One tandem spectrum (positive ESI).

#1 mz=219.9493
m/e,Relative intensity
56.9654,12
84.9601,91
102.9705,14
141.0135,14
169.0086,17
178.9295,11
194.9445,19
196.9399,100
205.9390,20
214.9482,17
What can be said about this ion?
Reads as inorganic or metal-containing ion. Eluted at 96 s.

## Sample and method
Mass spectrometer: Q Exactive Plus
Material: backyard soil
Method: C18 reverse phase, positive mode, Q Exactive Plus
State: MO
Setting: city: Blue Springs
Extract: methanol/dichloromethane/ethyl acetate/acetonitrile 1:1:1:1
Study: Universtiy of Oklahoma USA soils 2019
